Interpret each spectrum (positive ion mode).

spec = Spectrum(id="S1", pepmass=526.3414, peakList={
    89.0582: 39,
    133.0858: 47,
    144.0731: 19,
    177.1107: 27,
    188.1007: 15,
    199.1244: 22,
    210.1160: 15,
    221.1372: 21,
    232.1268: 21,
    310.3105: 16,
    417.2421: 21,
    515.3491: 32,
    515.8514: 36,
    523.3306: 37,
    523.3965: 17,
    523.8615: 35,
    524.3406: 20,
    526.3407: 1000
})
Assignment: Small ions: 133.0858 C6H13O3+. Commonly read as 133.0858 (polyethylene glycol unit), though other structures fit. tR 6.9 min.

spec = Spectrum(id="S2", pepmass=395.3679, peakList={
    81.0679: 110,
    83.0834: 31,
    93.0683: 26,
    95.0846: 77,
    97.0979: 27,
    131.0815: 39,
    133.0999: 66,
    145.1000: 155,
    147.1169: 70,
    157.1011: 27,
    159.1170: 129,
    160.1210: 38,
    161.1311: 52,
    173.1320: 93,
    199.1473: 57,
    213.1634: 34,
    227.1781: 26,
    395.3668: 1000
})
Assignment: Composition C29H47+; not identified further. A better scan would help confirm this. Estimated probability 0.95. tR 6.9 min.
Peak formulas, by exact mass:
  95.0846: C7H11+
  133.0999: C10H13+
  145.1000: C11H13+
  147.1169: C11H15+
  157.1011: C12H13+
  159.1170: C12H15+
  173.1320: C13H17+
  199.1473: C15H19+
  213.1634: C16H21+
  227.1781: C17H23+
  395.3668: precursor

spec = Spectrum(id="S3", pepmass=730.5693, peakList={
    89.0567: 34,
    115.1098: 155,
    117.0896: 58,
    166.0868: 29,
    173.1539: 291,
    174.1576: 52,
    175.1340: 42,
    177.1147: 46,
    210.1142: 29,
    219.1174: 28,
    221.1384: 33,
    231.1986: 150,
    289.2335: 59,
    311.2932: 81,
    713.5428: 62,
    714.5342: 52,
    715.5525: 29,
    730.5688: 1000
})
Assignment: Losses from the precursor: NH3 to 713.5428. Small ions: 173.1539 C10H21O2+. tR 6.9 min.
